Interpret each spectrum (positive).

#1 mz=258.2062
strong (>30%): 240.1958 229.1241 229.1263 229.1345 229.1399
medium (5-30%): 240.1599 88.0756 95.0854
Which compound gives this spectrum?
Tentative composition C14H28NO3+. Much of the strong signal is not assigned to this ion. Energy setting: 30.

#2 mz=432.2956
strong (>30%): 229.1264 229.1298 119.0855 [C9H11+] 229.1233 432.2955 [precursor]
medium (5-30%): 89.0596 [C4H9O2+] 135.0806 [C9H11O+] 415.2542 59.0491 [C3H7O+] 414.3293 229.1423 254.1748 [C14H24NO3+] 415.2125 133.0861 [C6H13O3+] 107.0854 [C8H11+] 210.1493 [C12H20NO2+] 57.0335 [C3H5O+]
What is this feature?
Tentative composition C22H42NO7+. The call may need more than this one scan. Energy setting: 30.

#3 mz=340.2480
strong (>30%): 229.1273 229.1297 229.1326 323.2051 89.0596
medium (5-30%): 229.1207 305.2115 [C19H29O3+ loss of H2O + NH3] 229.1429 133.0860 322.2390 69.0699 [C5H9+] 340.2511 [precursor] 287.2009 [C19H27O2+ loss of 2 H2O + NH3] 181.1335 87.0439 [C4H7O2+] 59.0492 [C3H7O+] 81.0698 [C6H9+]
What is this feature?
Tentative composition C19H34NO4+. Energy setting: 30.

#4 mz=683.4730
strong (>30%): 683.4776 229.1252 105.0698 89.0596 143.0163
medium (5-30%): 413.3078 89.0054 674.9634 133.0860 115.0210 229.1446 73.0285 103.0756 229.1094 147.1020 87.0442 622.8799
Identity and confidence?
Fragments with one fitting formula: 147.1020 C7H15O3+, 133.0860 C6H13O3+, 105.0698 C8H9+, 103.0756 C5H11O2+, 89.0596 C4H9O2+, 87.0442 C4H7O2+, 73.0285 C3H5O2+. Commonly read as 133.0860 (polyethylene glycol unit), 89.0596 (polyethylene glycol unit), though other structures fit. Energy setting: 30.

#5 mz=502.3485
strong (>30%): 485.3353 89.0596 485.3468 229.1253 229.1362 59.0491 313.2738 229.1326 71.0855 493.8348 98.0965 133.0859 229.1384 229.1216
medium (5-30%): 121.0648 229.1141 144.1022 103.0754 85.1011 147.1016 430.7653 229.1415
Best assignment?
Fragments with one fitting formula: 147.1016 C7H15O3+, 144.1022 C7H14NO2+, 133.0859 C6H13O3+, 121.0648 C8H9O+, 103.0754 C5H11O2+, 98.0965 C6H12N+, 89.0596 C4H9O2+, 85.1011 C6H13+, 71.0855 C5H11+, 59.0491 C3H7O+. Commonly read as 133.0859 (polyethylene glycol unit), 89.0596 (polyethylene glycol unit), though other structures fit. Energy setting: 30.

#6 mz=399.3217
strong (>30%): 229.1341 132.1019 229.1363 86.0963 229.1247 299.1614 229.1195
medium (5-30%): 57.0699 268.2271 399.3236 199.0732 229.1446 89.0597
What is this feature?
Tentative composition C22H43N2O4+. This ion alone may not settle the call. Energy setting: 30.

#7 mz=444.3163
strong (>30%): 427.2899 [C20H43O9+ loss of NH3] 59.0490 [C3H7O+] 444.3164 [precursor] 89.0596 [C4H9O2+]
medium (5-30%): 103.0753 [C5H11O2+] 147.1016 [C7H15O3+] 133.0859 [C6H13O3+] 229.1298 229.1335 229.1251 229.1376 191.1278 [C9H19O4+] 229.1210 205.1435 [C10H21O4+]
weak (<5%): 87.0440 [C4H7O2+] 101.0596 [C5H9O2+] 229.1407
Identity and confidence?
C20H46NO9+; most likely C20H42O9 as [M+NH4]+. No structure assigned. Class: Organooxygen compounds. Energy setting: 30.

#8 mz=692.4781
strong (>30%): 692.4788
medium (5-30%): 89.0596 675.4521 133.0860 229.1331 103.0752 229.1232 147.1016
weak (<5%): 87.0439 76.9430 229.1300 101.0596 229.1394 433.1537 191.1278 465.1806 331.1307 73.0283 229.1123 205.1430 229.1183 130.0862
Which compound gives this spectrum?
Precursor loses NH3 to 675.4521. Fragments with one fitting formula: 147.1016 C7H15O3+, 133.0860 C6H13O3+, 103.0752 C5H11O2+, 101.0596 C5H9O2+, 89.0596 C4H9O2+, 87.0439 C4H7O2+, 73.0283 C3H5O2+. Commonly read as 133.0860 (polyethylene glycol unit), 89.0596 (polyethylene glycol unit), though other structures fit. Energy setting: 30.

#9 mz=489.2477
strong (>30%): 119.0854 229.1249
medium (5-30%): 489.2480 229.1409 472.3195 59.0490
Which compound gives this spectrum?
Fragments with one fitting formula: 119.0854 C9H11+, 59.0490 C3H7O+. Energy setting: 30.

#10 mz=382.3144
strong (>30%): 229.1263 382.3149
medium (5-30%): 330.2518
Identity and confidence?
Tentative composition C22H41N2O3+. What was isolated is the M+1 isotope of that ion. Energy setting: 30.

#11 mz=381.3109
strong (>30%): 381.3110 [precursor]
medium (5-30%): 329.2474 346.2739 [C22H36NO2+ loss of H2O + NH3] 364.2847 [C22H38NO3+ loss of NH3] 229.1299 81.0698 [C6H9+] 347.2578 95.0854 [C7H11+] 93.0698 [C7H9+] 67.0542 [C5H7+] 107.0854 [C8H11+] 229.1344 229.1262 328.2635 [C22H34NO+ loss of 2 H2O + NH3] 229.1365 121.1011 [C9H13+] 229.1242 135.1168 [C10H15+] 311.2370 145.1012 [C11H13+]
weak (<5%): 119.0855 [C9H11+] 109.1011 [C8H13+]
Identity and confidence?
Tentative composition C22H41N2O3+. Energy setting: 30.

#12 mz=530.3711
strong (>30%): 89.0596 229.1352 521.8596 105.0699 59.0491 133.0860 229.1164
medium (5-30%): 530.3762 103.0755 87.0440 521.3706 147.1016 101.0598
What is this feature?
Fragments with one fitting formula: 147.1016 C7H15O3+, 133.0860 C6H13O3+, 105.0699 C8H9+, 103.0755 C5H11O2+, 101.0598 C5H9O2+, 89.0596 C4H9O2+, 87.0440 C4H7O2+, 59.0491 C3H7O+. Commonly read as 133.0860 (polyethylene glycol unit), 89.0596 (polyethylene glycol unit), though other structures fit. Energy setting: 30.

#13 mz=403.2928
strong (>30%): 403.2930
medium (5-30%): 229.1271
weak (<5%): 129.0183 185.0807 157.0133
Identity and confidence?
Tentative composition C22H40N2NaO3+. This ion alone may not settle the call. Energy setting: 30.

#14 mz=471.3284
strong (>30%): 471.3290 [precursor]
medium (5-30%): 229.1275 229.1352 229.1302 229.1230 89.0596 [C4H9O2+]
weak (<5%): 229.1391 59.0491 [C3H7O+] 229.1196 133.0859 [C6H13O3+] 147.1015 [C7H15O3+] 103.0752 [C5H11O2+] 172.1151
Annotation?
Tentative composition C21H47N2O9+. This ion alone may not settle the call. Energy setting: 30.

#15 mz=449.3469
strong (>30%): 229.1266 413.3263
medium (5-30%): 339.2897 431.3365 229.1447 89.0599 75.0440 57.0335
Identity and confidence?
Precursor loses H2O to 431.3365, 2 H2O to 413.3263. Fragments with one fitting formula: 89.0599 C4H9O2+, 75.0440 C3H7O2+, 57.0335 C3H5O+. Commonly read as 89.0599 (polyethylene glycol unit), though other structures fit. Energy setting: 30.

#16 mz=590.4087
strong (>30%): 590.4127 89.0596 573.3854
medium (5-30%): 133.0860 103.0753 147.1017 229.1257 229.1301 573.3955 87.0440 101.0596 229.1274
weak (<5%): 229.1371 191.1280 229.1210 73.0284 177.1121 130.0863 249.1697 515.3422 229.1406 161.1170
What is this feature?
Fragments with one fitting formula: 147.1017 C7H15O3+, 133.0860 C6H13O3+, 130.0863 C6H12NO2+, 103.0753 C5H11O2+, 101.0596 C5H9O2+, 89.0596 C4H9O2+, 87.0440 C4H7O2+, 73.0284 C3H5O2+. Commonly read as 133.0860 (polyethylene glycol unit), 89.0596 (polyethylene glycol unit), though other structures fit. Energy setting: 30.

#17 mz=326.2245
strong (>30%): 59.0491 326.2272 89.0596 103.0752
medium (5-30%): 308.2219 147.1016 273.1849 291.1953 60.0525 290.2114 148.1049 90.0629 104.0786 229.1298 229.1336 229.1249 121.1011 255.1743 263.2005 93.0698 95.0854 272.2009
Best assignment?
Fragments with one fitting formula: 121.1011 C9H13+, 103.0752 C5H11O2+, 95.0854 C7H11+, 93.0698 C7H9+, 89.0596 C4H9O2+, 59.0491 C3H7O+. Commonly read as 89.0596 (polyethylene glycol unit), though other structures fit. Energy setting: 30.

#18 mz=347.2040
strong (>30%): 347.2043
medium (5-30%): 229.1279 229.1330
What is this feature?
Composition C15H32NaO7+; not identified further. This ion alone may not settle the call. Energy setting: 30.

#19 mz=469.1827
strong (>30%): 469.1834 [precursor]
medium (5-30%): 229.1331 105.0698 [C8H9+] 89.0596 [C4H9O2+] 460.8472 133.0859 [C6H13O3+] 460.7833
weak (<5%): 71.0855 [C5H11+] 57.0698 [C4H9+] 340.2097 87.0440 [C4H7O2+] 283.1753 121.0647 [C8H9O+] 85.1011 [C6H13+]
Annotation?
Tentative composition C24H30NaO8+. Energy setting: 30.

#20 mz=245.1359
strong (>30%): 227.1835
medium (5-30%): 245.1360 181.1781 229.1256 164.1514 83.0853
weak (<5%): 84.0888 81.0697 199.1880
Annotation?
Composition C10H22NaO5+; not identified further. This ion alone may not settle the call. Much of the strong signal is not assigned to this ion. Energy setting: 30.

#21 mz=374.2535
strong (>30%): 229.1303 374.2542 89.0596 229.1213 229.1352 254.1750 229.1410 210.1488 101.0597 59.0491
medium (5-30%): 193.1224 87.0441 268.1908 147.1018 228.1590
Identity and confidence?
Fragments with one fitting formula: 147.1018 C7H15O3+, 101.0597 C5H9O2+, 89.0596 C4H9O2+, 87.0441 C4H7O2+, 59.0491 C3H7O+. Commonly read as 89.0596 (polyethylene glycol unit), though other structures fit. Energy setting: 30.

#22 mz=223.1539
strong (>30%): 59.0491 [C3H7O+] 89.0596 [C4H9O2+] 103.0752 [C5H11O2+]
medium (5-30%): 223.1544 [precursor] 147.1016 [C7H15O3+ loss of C3H8O2] 205.1335 177.1387 165.1122 [C7H17O4+ loss of C3H6O] 107.0702 [C4H11O3+]
weak (<5%): 223.1566
What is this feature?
Likely Tetraglyme, COCCOCCOCCOCCOC or a close isomer (C10H22O5, [M+H]+). Energy setting: 30.
Ranked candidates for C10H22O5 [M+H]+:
- 39% Tetraglyme, COCCOCCOCCOCCOC
- 4% CC(O)COC(C)COCCOCCO (in silico)
- 57% something else
